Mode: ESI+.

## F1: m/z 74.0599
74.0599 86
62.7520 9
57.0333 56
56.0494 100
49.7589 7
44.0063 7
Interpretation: Likely formula C3H7NO ([M+H]+, ion C3H8NO+). Estimated probability 0.72. Observed at 15.4 min. Energy setting: 50.
Assigned peaks: 74.0599: C3H8NO+ (precursor); 57.0333: C3H5O+; 56.0494: C3H6N+
Ranked candidates for C3H7NO [M+H]+: 2-aminoprop-2-en-1-ol, C=C(N)CO 0.28; Propanamide, CCC(N)=O 0.12; N-Methylacetamide, CNC(C)=O 0.09; other 0.51

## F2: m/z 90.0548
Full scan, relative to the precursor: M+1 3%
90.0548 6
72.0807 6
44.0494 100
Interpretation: Tentatively Alanine, CC(N)C(=O)O (C3H7NO2, [M+H]+). Estimated probability 0.51. Observed at 15.4 min. Energy setting: 50.
Assigned peaks: 90.0548: C3H8NO2+ (precursor); 44.0494: C2H6N+
Ranked candidates for C3H7NO2 [M+H]+: Alanine, CC(N)C(=O)O 0.51; Sarcosine, CNCC(=O)O 0.13; other 0.36

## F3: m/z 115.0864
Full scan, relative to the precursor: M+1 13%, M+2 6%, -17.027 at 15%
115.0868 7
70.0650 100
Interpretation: Ion formula C5H11N2O+; adduct and structure open. Likely class: Carboxylic acids and derivatives. A better scan would help confirm this. Estimated probability 0.98. Observed at 15.4 min. Energy setting: 50.
Assigned peaks: 115.0868: C5H11N2O+ (precursor); 70.0650: C4H8N+
Ranked candidates: Ornithine, NCCCC(N)C(=O)O as [M+H-H2O]+ 0.30; prolinamide, NC(=O)C1CCCN1 as [M+H]+ 0.07; 3-aminopiperidin-2-one, NC1CCCNC1=O as [M+H]+ 0.03; other 0.60

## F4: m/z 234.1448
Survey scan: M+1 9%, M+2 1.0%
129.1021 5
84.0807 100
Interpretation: [M+H]+ of C9H19N3O4; probably Seryl-lysine, NCCCCC(NC(=O)C(N)CO)C(=O)O or a near isomer. Estimated probability 0.76. Observed at 15.4 min. Energy setting: 50.
Assigned peaks: 129.1021: C6H13N2O+; 84.0807: C5H10N+
Ranked candidates for C9H19N3O4 [M+H]+: Seryl-lysine, NCCCCC(NC(=O)C(N)CO)C(=O)O 0.76; other 0.24

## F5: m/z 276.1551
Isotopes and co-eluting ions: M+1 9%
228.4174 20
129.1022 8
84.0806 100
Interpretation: Best ion formula, uncertain: C11H22N3O5+. Estimated probability 0.59. Observed at 15.5 min. Energy setting: 50.
Assigned peaks: 129.1022: C6H13N2O+; 84.0806: C5H10N+
Ranked candidates for C11H21N3O5 [M+H]+: lysylglutamic acid, NCCCCC(N)C(=O)NC(CCC(=O)O)C(=O)O 0.06; gamma-Glutamyllysine, NCCCCC(NC(=O)CCC(N)C(=O)O)C(=O)O 0.06; other 0.88

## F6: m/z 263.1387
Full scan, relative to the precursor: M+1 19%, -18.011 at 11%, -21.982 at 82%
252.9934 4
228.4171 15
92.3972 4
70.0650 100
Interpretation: Likely formula C14H18N2O3 ([M+H]+, ion C14H19N2O3+). A better scan would help confirm this. Estimated probability 0.91. Observed at 15.5 min. Energy setting: 50.
Assigned peaks: 70.0650: C4H8N+
Ranked candidates for C14H18N2O3 [M+H]+: Prolylyphenylalanine, O=C(O)C(Cc1ccccc1)NC(=O)C1CCCN1 0.29; other 0.71

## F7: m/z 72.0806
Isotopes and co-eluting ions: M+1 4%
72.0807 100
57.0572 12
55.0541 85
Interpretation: Ion formula C4H10N+; adduct and structure open. Estimated probability 1.00. Observed at 15.5 min. Energy setting: 50.
Assigned peaks: 72.0807: C4H10N+ (precursor); 55.0541: C4H7+

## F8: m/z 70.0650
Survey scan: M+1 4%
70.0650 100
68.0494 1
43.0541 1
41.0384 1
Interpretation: Ion formula C4H8N+; adduct and structure open. Possibly formed in the source. Estimated probability 0.99. Observed at 15.5 min. Energy setting: 50.
Assigned peaks: 70.0650: C4H8N+ (precursor); 43.0541: C3H7+; 41.0384: C3H5+

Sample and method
Species: Escherichia coli
Mass spectrometer: Thermo Orbitrap Exploris 240
Time: 4 h
Dose: 4x MIC
Strain: clinical isolate
Material: culture supernatant
Title: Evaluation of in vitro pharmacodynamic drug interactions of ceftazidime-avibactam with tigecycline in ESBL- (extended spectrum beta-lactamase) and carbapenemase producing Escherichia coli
